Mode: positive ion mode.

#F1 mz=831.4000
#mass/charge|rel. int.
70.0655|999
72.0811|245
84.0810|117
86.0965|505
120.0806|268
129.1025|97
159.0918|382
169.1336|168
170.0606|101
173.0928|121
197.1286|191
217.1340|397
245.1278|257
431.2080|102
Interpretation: Fragments with one fitting formula: 169.1336 C9H17N2O+, 159.0918 C10H11N2+, 120.0806 C8H10N+, 86.0965 C5H12N+, 84.0810 C5H10N+, 72.0811 C4H10N+, 70.0655 C4H8N+. RT = 3.5 min

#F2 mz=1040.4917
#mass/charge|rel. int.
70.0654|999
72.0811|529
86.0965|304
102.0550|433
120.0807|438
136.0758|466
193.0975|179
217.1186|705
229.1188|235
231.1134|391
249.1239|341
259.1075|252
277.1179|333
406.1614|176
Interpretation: Fragments with one fitting formula: 136.0758 C8H10NO+, 120.0807 C8H10N+, 102.0550 C4H8NO2+, 86.0965 C5H12N+, 72.0811 C4H10N+, 70.0654 C4H8N+. RT = 3.2 min

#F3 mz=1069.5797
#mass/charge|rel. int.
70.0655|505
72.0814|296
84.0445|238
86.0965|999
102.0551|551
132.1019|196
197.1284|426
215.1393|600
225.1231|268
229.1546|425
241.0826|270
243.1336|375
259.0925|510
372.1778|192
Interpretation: Fragments with one fitting formula: 132.1019 C6H14NO2+, 102.0551 C4H8NO2+, 86.0965 C5H12N+, 84.0445 C4H6NO+, 72.0814 C4H10N+, 70.0655 C4H8N+. RT = 3.4 min

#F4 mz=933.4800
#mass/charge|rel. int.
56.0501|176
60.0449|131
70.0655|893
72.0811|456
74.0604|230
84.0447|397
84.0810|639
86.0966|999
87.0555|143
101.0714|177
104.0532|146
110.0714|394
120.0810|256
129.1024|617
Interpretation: Fragments with one fitting formula: 120.0810 C8H10N+, 110.0714 C5H8N3+, 101.0714 C4H9N2O+, 87.0555 C3H7N2O+, 86.0966 C5H12N+, 84.0810 C5H10N+, 84.0447 C4H6NO+, 74.0604 C3H8NO+, 72.0811 C4H10N+, 70.0655 C4H8N+, 60.0449 C2H6NO+, 56.0501 C3H6N+. RT = 4.0 min

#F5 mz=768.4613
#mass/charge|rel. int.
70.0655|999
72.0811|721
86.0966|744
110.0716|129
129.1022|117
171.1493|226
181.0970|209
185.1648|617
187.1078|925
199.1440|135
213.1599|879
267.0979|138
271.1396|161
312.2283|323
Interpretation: Fragments with one fitting formula: 171.1493 C9H19N2O+, 86.0966 C5H12N+, 72.0811 C4H10N+, 70.0655 C4H8N+. RT = 2.7 min

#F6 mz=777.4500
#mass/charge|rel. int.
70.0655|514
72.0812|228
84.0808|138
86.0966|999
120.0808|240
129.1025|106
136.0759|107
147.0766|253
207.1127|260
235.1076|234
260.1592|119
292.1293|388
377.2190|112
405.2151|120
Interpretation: Fragments with one fitting formula: 147.0766 C5H11N2O3+, 136.0759 C8H10NO+, 120.0808 C8H10N+, 86.0966 C5H12N+, 84.0808 C5H10N+, 72.0812 C4H10N+, 70.0655 C4H8N+. RT = 3.6 min

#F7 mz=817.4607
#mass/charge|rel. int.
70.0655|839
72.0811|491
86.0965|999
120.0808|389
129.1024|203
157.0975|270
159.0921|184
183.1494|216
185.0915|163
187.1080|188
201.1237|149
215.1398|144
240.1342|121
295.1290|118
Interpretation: Fragments with one fitting formula: 159.0921 C10H11N2+, 157.0975 C7H13N2O2+, 120.0808 C8H10N+, 86.0965 C5H12N+, 72.0811 C4H10N+, 70.0655 C4H8N+. RT = 3.4 min

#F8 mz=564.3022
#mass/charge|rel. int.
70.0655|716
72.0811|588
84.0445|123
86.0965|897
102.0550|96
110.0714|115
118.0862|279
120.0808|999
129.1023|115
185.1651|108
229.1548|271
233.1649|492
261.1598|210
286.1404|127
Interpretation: Fragments with one fitting formula: 120.0808 C8H10N+, 118.0862 C5H12NO2+, 110.0714 C5H8N3+, 102.0550 C4H8NO2+, 86.0965 C5H12N+, 84.0445 C4H6NO+, 72.0811 C4H10N+, 70.0655 C4H8N+. Tentative formulas, best first: C27H42N5O8+ 0.15. RT = 3.0 min

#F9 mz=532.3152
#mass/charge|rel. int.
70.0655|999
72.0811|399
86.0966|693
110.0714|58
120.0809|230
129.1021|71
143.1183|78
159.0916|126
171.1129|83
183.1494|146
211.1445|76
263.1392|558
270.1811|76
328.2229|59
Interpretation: Likely formula C27H41N5O6 ([M+H]+, ion C27H42N5O6+). RT = 3.4 min.
Peak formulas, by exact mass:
328.2229 = C16H30N3O4+
270.1811 = C13H24N3O3+
263.1392 = C14H19N2O3+
211.1445 = C11H19N2O2+
183.1494 = C10H19N2O+
171.1129 = C8H15N2O2+
159.0916 = C10H11N2+
143.1183 = C7H15N2O+
120.0809 = C8H10N+
110.0714 = C5H8N3+
86.0966 = C5H12N+
72.0811 = C4H10N+
70.0655 = C4H8N+

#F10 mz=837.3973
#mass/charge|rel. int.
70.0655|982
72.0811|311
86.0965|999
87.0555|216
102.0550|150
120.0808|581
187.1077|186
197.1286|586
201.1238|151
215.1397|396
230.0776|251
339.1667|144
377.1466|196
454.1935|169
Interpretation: Fragments with one fitting formula: 120.0808 C8H10N+, 102.0550 C4H8NO2+, 87.0555 C3H7N2O+, 86.0965 C5H12N+, 72.0811 C4H10N+, 70.0655 C4H8N+. RT = 3.1 min

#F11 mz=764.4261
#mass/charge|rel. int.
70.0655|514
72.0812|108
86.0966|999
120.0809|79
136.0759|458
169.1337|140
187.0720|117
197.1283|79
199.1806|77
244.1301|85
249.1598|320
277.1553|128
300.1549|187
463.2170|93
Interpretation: Fragments with one fitting formula: 169.1337 C9H17N2O+, 136.0759 C8H10NO+, 120.0809 C8H10N+, 86.0966 C5H12N+, 72.0812 C4H10N+, 70.0655 C4H8N+. RT = 3.2 min

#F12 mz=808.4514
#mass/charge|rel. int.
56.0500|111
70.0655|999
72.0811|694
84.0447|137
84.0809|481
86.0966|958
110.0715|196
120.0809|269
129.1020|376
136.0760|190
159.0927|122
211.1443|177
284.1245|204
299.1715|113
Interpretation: Fragments with one fitting formula: 136.0760 C8H10NO+, 120.0809 C8H10N+, 110.0715 C5H8N3+, 86.0966 C5H12N+, 84.0809 C5H10N+, 84.0447 C4H6NO+, 72.0811 C4H10N+, 70.0655 C4H8N+, 56.0500 C3H6N+. RT = 3.9 min

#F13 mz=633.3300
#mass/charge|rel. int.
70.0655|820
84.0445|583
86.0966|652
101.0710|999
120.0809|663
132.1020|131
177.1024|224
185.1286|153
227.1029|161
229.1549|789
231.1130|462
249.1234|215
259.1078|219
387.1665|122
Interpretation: Fragments with one fitting formula: 132.1020 C6H14NO2+, 120.0809 C8H10N+, 101.0710 C4H9N2O+, 86.0966 C5H12N+, 84.0445 C4H6NO+, 70.0655 C4H8N+. Tentative formulas, best first: C23H49N6O14+ 0.11. RT = 3.0 min

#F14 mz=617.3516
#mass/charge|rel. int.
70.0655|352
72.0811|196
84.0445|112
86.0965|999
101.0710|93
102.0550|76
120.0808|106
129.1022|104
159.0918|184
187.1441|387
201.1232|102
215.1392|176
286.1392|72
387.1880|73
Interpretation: Tentative composition C27H49N6O10+. RT = 3.1 min.
Peak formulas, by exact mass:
387.1880 = C16H27N4O7+
286.1392 = C12H20N3O5+
215.1392 = C10H19N2O3+
201.1232 = C9H17N2O3+
187.1441 = C9H19N2O2+
159.0918 = C10H11N2+
120.0808 = C8H10N+
102.0550 = C4H8NO2+
101.0710 = C4H9N2O+
86.0965 = C5H12N+
84.0445 = C4H6NO+
72.0811 = C4H10N+
70.0655 = C4H8N+

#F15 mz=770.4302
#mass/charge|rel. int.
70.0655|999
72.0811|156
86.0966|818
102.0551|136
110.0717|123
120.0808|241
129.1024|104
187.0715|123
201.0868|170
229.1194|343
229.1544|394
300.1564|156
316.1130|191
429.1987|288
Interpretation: Fragments with one fitting formula: 120.0808 C8H10N+, 102.0551 C4H8NO2+, 86.0966 C5H12N+, 72.0811 C4H10N+, 70.0655 C4H8N+. RT = 3.4 min

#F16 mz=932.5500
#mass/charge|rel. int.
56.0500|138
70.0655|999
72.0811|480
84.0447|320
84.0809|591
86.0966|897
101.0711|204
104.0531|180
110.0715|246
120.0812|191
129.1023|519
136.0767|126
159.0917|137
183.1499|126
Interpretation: Fragments with one fitting formula: 159.0917 C10H11N2+, 120.0812 C8H10N+, 110.0715 C5H8N3+, 101.0711 C4H9N2O+, 86.0966 C5H12N+, 84.0809 C5H10N+, 84.0447 C4H6NO+, 72.0811 C4H10N+, 70.0655 C4H8N+, 56.0500 C3H6N+. RT = 3.9 min

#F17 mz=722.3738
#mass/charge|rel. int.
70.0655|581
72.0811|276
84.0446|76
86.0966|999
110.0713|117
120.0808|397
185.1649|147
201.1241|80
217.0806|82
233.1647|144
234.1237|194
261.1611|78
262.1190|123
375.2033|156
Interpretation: Fragments with one fitting formula: 120.0808 C8H10N+, 110.0713 C5H8N3+, 86.0966 C5H12N+, 84.0446 C4H6NO+, 72.0811 C4H10N+, 70.0655 C4H8N+. RT = 3.4 min

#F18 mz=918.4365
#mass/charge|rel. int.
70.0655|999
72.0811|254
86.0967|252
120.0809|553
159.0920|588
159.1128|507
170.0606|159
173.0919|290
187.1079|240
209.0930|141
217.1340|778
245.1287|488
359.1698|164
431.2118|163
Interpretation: Fragments with one fitting formula: 173.0919 C7H13N2O3+, 159.1128 C7H15N2O2+, 159.0920 C10H11N2+, 120.0809 C8H10N+, 86.0967 C5H12N+, 72.0811 C4H10N+, 70.0655 C4H8N+. RT = 3.5 min

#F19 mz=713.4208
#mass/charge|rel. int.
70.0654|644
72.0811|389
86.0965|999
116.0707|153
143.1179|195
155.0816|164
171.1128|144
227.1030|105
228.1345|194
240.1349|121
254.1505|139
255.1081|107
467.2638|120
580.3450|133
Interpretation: Tentative composition C34H62N2NaO12+. This ion alone may not settle the call. RT = 3.0 min.
Peak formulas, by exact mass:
580.3450 = C29H51NNaO9+
255.1081 = C9H19O8+
254.1505 = C14H22O4+•
240.1349 = C13H20O4+•
227.1030 = C10H15N2O4+
171.1128 = C8H15N2O2+
155.0816 = C7H11N2O2+
143.1179 = C7H15N2O+
116.0707 = C5H10NO2+
86.0965 = C5H12N+
72.0811 = C4H10N+
70.0654 = C4H8N+

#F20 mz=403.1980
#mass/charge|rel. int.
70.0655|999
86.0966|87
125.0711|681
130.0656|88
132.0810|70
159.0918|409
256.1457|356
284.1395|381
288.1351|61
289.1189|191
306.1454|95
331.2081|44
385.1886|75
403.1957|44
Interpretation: Tentatively CC(O)C(NC(=O)C(Cc1c[nH]c2ccccc12)NC(=O)C1CCCN1)C(=O)O or a related isomer (C20H26N4O5, [M+H]+). RT = 4.0 min.
Candidates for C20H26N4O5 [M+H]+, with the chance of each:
CC(O)C(NC(=O)C(Cc1c[nH]c2ccccc12)NC(=O)C1CCCN1)C(=O)O: 44%
not listed: 56%
Peak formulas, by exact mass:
403.1957 = C20H27N4O5+ (precursor)
385.1886 = C20H25N4O4+ (loss of H2O)
306.1454 = C15H20N3O4+ (loss of C5H7NO)
289.1189 = C15H17N2O4+
288.1351 = C15H18N3O3+
284.1395 = C16H18N3O2+
159.0918 = C10H11N2+
132.0810 = C9H10N+
130.0656 = C9H8N+
125.0711 = C6H9N2O+
86.0966 = C5H12N+
70.0655 = C4H8N+

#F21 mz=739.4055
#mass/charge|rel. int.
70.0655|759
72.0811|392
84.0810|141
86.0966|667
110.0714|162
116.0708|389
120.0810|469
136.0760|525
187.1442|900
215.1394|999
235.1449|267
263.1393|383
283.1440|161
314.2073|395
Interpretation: Fragments with one fitting formula: 136.0760 C8H10NO+, 120.0810 C8H10N+, 116.0708 C5H10NO2+, 110.0714 C5H8N3+, 86.0966 C5H12N+, 84.0810 C5H10N+, 72.0811 C4H10N+, 70.0655 C4H8N+. RT = 3.5 min

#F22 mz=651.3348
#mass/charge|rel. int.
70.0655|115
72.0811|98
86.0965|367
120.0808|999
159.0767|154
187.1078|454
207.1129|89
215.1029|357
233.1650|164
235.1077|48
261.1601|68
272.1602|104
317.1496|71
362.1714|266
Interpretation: Tentative composition C30H47N6O10+. This ion alone may not settle the call. RT = 3.0 min.
Peak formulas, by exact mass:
362.1714 = C18H24N3O5+
317.1496 = C17H21N2O4+
272.1602 = C12H22N3O4+
261.1601 = C15H21N2O2+
235.1077 = C12H15N2O3+
233.1650 = C14H21N2O+
215.1029 = C9H15N2O4+
207.1129 = C11H15N2O2+
187.1078 = C8H15N2O3+
159.0767 = C6H11N2O3+
120.0808 = C8H10N+
86.0965 = C5H12N+
72.0811 = C4H10N+
70.0655 = C4H8N+

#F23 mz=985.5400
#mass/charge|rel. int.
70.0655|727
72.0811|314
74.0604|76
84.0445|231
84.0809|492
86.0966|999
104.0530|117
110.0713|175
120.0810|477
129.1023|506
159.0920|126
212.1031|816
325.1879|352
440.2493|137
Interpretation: Fragments with one fitting formula: 159.0920 C10H11N2+, 120.0810 C8H10N+, 110.0713 C5H8N3+, 86.0966 C5H12N+, 84.0809 C5H10N+, 84.0445 C4H6NO+, 74.0604 C3H8NO+, 72.0811 C4H10N+, 70.0655 C4H8N+. RT = 3.9 min

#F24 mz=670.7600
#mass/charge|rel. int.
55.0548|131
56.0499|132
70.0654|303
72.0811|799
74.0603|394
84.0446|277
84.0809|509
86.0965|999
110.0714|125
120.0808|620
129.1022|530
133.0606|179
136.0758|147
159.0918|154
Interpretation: Fragments with one fitting formula: 159.0918 C10H11N2+, 136.0758 C8H10NO+, 120.0808 C8H10N+, 110.0714 C5H8N3+, 86.0965 C5H12N+, 84.0809 C5H10N+, 84.0446 C4H6NO+, 74.0603 C3H8NO+, 72.0811 C4H10N+, 70.0654 C4H8N+, 56.0499 C3H6N+, 55.0548 C4H7+. RT = 3.9 min

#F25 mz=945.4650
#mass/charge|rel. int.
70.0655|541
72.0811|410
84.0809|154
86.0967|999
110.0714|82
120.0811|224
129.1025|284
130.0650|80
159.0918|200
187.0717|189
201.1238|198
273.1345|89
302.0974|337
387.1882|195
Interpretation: Tentative composition C46H66N8NaO12+. This ion alone may not settle the call. RT = 3.8 min.
Peak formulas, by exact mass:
201.1238 = C9H17N2O3+
187.0717 = C7H11N2O4+
159.0918 = C10H11N2+
130.0650 = C9H8N+
120.0811 = C8H10N+
110.0714 = C5H8N3+
86.0967 = C5H12N+
84.0809 = C5H10N+
72.0811 = C4H10N+
70.0655 = C4H8N+

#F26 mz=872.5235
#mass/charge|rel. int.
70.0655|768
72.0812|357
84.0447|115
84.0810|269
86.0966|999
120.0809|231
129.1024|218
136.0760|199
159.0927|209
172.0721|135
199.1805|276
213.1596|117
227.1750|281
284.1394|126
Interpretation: Fragments with one fitting formula: 136.0760 C8H10NO+, 120.0809 C8H10N+, 86.0966 C5H12N+, 84.0810 C5H10N+, 84.0447 C4H6NO+, 72.0812 C4H10N+, 70.0655 C4H8N+. RT = 4.0 min

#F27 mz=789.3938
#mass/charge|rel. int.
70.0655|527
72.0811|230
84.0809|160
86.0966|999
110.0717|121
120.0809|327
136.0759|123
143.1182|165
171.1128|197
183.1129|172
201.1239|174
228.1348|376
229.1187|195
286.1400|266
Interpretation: Fragments with one fitting formula: 143.1182 C7H15N2O+, 136.0759 C8H10NO+, 120.0809 C8H10N+, 86.0966 C5H12N+, 84.0809 C5H10N+, 72.0811 C4H10N+, 70.0655 C4H8N+. RT = 3.3 min

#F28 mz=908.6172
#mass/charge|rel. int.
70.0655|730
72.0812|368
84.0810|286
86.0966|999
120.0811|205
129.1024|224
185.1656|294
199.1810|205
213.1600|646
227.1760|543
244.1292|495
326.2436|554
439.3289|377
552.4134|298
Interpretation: Fragments with one fitting formula: 120.0811 C8H10N+, 86.0966 C5H12N+, 84.0810 C5H10N+, 72.0812 C4H10N+, 70.0655 C4H8N+. RT = 4.0 min

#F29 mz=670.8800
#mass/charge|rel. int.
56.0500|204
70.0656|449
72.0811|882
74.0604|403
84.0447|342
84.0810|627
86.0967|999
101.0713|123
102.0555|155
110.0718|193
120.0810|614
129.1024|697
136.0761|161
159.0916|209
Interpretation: Fragments with one fitting formula: 159.0916 C10H11N2+, 136.0761 C8H10NO+, 120.0810 C8H10N+, 102.0555 C4H8NO2+, 101.0713 C4H9N2O+, 86.0967 C5H12N+, 84.0810 C5H10N+, 84.0447 C4H6NO+, 74.0604 C3H8NO+, 72.0811 C4H10N+, 70.0656 C4H8N+, 56.0500 C3H6N+. RT = 4.0 min

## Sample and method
Species: Mus musculus
Instrument: Q Exactive
Method: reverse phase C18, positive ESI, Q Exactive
Extract: methanol-water (1:1)
Material: duodenum
Dataset: ABX 3D Mouse Plates 1-16
Repository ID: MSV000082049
